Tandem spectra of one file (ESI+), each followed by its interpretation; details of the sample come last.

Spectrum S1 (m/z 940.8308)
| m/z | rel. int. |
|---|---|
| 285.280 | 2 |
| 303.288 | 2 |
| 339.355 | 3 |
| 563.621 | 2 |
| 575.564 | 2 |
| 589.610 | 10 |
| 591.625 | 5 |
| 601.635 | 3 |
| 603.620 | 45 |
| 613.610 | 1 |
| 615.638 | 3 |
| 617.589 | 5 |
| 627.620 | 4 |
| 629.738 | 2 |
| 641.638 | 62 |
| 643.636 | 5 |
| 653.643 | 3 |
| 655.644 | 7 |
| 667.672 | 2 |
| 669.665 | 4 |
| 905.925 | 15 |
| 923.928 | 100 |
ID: Best ion formula, uncertain: C60H110NO6+. Some main peaks are unassigned, so the spectrum may be mixed. Observed at 28.2 min.

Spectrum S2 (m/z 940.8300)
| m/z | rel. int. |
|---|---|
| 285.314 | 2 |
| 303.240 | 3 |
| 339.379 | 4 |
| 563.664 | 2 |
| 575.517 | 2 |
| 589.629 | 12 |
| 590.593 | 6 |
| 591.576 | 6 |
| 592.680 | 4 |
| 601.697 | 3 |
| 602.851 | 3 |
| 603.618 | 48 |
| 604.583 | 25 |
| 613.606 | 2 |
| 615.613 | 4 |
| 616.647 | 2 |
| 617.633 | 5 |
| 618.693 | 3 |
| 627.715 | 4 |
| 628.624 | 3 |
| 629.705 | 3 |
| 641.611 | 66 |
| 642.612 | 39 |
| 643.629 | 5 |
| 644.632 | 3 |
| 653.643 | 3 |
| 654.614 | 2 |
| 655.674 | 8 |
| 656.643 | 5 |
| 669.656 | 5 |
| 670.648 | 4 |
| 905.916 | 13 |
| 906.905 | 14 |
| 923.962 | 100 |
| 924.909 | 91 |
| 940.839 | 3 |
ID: Best ion formula, uncertain: C60H110NO6+. A better scan would help confirm this. Some main peaks are unassigned, so the spectrum may be mixed. Observed at 28.2 min.

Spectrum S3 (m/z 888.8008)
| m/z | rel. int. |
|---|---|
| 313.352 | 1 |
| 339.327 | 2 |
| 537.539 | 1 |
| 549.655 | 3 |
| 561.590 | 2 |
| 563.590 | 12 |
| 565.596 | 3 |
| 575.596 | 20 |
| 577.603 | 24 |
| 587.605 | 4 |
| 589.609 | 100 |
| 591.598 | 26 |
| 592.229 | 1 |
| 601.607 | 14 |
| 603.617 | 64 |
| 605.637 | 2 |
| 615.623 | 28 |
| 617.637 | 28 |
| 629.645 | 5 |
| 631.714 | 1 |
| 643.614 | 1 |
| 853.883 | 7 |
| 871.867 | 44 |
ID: The ion is C56H106NO6+. A better scan would help confirm this. Observed at 28.1 min.

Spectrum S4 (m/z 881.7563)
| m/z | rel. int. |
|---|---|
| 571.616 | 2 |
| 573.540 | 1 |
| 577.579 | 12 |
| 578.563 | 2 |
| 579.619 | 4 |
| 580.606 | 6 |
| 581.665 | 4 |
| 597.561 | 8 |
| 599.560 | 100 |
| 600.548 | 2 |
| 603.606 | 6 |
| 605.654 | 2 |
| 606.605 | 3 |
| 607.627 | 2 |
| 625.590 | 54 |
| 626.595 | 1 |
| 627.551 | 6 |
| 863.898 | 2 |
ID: Likely formula C55H102O6 ([M+Na]+, ion C55H102NaO6+). A better scan would help confirm this. Observed at 28.3 min.
Assigned peaks: 599.560: C37H75O5+

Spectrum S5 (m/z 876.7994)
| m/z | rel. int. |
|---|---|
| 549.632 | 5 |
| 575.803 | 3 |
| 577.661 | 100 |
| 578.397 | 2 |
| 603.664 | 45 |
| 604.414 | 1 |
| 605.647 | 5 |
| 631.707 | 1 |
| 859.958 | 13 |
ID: The ion is C55H106NO6+. A better scan would help confirm this. Observed at 28.2 min.

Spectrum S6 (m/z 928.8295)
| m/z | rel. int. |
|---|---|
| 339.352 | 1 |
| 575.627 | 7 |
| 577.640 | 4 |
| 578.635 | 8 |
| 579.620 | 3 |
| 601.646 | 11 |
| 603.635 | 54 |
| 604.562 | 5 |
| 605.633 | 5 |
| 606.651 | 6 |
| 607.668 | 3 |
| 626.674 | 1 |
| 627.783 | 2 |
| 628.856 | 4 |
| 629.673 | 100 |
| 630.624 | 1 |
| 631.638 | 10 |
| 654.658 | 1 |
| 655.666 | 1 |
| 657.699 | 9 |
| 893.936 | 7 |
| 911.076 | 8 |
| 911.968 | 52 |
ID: Best ion formula, uncertain: C59H110NO6+. Observed at 28.2 min.

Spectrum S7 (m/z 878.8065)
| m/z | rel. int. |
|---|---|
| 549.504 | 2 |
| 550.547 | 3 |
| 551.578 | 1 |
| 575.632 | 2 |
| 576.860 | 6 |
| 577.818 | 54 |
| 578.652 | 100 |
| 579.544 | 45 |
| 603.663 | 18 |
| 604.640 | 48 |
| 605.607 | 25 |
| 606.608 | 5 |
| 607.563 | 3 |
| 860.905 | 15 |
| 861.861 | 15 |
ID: The ion is C55H106NO6+. What was isolated is the M+2 isotope of that ion. Observed at 28.2 min.

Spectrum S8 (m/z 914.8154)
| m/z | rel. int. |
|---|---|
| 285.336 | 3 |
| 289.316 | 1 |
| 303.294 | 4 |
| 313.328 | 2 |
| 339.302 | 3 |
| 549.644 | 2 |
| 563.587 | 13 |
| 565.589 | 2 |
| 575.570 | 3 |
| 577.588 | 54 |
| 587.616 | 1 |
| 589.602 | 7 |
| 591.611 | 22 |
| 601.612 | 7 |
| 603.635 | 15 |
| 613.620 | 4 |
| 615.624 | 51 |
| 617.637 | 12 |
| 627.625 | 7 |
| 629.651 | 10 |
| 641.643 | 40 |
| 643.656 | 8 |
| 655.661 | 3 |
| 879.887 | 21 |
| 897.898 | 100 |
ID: Best ion formula, uncertain: C58H108NO6+. Observed at 28.2 min.

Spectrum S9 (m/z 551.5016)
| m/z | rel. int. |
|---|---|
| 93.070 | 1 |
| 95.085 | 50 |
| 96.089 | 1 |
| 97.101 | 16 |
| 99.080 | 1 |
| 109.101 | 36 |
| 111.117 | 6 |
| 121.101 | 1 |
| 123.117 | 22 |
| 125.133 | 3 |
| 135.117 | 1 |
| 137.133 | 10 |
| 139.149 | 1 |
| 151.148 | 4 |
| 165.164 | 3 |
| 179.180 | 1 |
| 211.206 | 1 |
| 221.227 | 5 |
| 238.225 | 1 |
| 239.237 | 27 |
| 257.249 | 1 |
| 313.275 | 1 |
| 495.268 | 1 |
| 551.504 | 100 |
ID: The ion is C35H67O4+. Observed at 28.3 min.
Assigned peaks: 95.085: C7H11+; 97.101: C7H13+; 109.101: C8H13+; 111.117: C8H15+; 123.117: C9H15+; 125.133: C9H17+; 137.133: C10H17+; 151.148: C11H19+; 165.164: C12H21+; 221.227: C16H29+; 239.237: C16H31O+; 551.504: C35H67O4+ precursor

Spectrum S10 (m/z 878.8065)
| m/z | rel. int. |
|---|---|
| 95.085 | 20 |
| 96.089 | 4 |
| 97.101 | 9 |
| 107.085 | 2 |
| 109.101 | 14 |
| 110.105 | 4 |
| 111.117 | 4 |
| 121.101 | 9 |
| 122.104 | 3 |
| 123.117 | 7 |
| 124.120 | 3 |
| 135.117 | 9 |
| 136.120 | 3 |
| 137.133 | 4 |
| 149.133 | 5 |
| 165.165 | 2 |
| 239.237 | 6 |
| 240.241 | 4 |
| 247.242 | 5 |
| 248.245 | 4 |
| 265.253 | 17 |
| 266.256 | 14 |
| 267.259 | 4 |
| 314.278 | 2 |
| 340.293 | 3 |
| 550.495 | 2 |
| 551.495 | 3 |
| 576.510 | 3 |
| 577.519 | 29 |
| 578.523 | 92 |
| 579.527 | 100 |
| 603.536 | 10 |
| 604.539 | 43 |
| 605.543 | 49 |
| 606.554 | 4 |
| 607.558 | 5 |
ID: The ion is C55H106NO6+. What was isolated is the M+2 isotope of that ion. Observed at 28.2 min.

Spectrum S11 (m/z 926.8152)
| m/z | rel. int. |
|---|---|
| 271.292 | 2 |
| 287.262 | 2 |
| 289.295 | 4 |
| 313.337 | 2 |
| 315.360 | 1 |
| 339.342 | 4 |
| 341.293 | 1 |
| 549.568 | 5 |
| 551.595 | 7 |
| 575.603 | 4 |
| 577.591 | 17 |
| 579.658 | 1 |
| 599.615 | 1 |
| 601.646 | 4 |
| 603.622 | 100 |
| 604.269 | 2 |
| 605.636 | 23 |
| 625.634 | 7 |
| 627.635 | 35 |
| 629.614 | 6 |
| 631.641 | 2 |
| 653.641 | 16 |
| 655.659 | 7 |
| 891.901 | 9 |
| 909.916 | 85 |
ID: Best ion formula, uncertain: C59H108NO6+. A better scan would help confirm this. Observed at 28.1 min.

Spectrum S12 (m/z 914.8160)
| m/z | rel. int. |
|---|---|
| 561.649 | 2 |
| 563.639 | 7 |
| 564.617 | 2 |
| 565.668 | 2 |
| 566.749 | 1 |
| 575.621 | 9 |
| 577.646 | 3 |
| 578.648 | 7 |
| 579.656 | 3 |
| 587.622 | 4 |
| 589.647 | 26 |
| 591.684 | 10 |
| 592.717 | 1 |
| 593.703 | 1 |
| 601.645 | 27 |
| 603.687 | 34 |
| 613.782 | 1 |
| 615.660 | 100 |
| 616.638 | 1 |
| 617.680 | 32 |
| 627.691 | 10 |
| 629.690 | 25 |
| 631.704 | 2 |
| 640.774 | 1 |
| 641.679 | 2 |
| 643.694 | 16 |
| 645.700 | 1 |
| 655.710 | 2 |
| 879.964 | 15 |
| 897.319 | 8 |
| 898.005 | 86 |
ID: Best ion formula, uncertain: C58H108NO6+. Observed at 28.0 min.

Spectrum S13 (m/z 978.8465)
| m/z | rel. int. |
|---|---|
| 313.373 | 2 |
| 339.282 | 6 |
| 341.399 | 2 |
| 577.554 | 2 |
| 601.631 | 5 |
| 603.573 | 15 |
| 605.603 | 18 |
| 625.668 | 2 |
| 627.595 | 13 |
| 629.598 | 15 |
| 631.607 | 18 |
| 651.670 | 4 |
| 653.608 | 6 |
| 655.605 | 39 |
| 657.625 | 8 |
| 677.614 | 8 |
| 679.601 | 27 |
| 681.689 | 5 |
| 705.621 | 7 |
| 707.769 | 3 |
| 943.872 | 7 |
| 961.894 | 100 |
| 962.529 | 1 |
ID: Best ion formula, uncertain: C63H112NO6+. A better scan would help confirm this. Observed at 28.3 min.
Assigned peaks: 601.631: C42H81O+; 603.573: C40H75O3+; 605.603: C44H77+; 627.595: C39H79O5+; 631.607: C45H77N+•; 653.608: C41H81O5+; 679.601: C46H79O3+; 681.689: C48H89O+; 705.621: C48H81O3+

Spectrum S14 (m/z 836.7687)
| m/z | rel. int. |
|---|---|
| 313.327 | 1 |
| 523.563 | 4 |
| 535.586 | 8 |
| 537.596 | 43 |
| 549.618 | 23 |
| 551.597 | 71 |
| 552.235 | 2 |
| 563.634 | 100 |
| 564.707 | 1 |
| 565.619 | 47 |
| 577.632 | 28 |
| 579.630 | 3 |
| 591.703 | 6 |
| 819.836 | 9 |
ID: The ion is C52H102NO6+. A better scan would help confirm this. Observed at 28.1 min.

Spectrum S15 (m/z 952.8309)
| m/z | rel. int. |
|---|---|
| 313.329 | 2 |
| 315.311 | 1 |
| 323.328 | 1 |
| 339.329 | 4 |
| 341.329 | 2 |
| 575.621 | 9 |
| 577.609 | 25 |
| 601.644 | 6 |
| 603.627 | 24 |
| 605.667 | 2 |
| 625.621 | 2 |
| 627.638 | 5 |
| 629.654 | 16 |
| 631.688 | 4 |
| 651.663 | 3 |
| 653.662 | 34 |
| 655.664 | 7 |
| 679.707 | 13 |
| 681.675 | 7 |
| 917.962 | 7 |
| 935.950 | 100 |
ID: Best ion formula, uncertain: C61H110NO6+. A better scan would help confirm this. Observed at 28.1 min.

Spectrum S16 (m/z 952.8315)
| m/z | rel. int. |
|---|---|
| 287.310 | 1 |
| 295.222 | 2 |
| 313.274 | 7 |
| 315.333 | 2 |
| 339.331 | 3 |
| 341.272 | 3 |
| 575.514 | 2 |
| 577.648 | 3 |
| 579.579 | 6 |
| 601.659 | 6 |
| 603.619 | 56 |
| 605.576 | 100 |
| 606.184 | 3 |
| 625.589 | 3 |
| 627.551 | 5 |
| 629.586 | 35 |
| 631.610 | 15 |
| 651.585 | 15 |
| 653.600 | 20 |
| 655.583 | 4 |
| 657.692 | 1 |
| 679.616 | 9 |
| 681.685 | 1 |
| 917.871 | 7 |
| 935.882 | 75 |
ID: Best ion formula, uncertain: C61H110NO6+. Observed at 28.3 min.

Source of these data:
Species: Homo sapiens
Instrument: LTQ Orbitrap Velos
This injection: material: hepatocarcinoma cell line cells; treatment: Ebola virus infection; time: 24 h; extract: chloroform/methanol lipid phase (MPLEx); method: lipidomics LC-MS/MS positive mode, LTQ Orbitrap Velos
Project: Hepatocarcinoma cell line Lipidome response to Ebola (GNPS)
